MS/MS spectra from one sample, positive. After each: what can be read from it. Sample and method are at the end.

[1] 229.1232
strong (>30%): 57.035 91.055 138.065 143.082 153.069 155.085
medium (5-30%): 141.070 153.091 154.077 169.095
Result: Best ion formula, uncertain: C15H17O2+. Estimated probability 0.87. Elutes at 266 s.

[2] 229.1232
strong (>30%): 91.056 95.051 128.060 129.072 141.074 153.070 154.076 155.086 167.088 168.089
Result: Best ion formula, uncertain: C15H17O2+. Much of the strong signal is not assigned to this ion. Elutes at 266 s.

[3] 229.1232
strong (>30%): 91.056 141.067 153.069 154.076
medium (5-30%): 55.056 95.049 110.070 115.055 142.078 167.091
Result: Best ion formula, uncertain: C15H17O2+. This scan alone may not settle the call. Elutes at 266 s.

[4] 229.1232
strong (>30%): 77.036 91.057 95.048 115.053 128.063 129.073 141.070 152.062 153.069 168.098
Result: Fragments with one fitting formula: 141.070 C11H9+. Formula: undetermined. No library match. Elutes at 267 s.

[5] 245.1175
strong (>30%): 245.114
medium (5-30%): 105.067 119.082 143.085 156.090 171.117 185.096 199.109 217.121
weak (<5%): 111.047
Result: Mass differences fit C2H4O2 to 185.096, C2H2O3 to 171.117. Fragments with one fitting formula: 171.117 C13H15+. Formula: undetermined. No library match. Elutes at 357 s.

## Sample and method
Source: Sarcandra glabra
Instrument: 6520B Q-TOF LC/MS
Preparation in this study: Purified compound standards analysed by LC-MS/MS on an Agilent 6520B Q-TOF in positive ion mode.
Run type: standard
Title: Lindenane sesquiterpenoids from Sarcandra glabra
Tags: Sarcandra glabra, Lindenane sesquiterpenoid
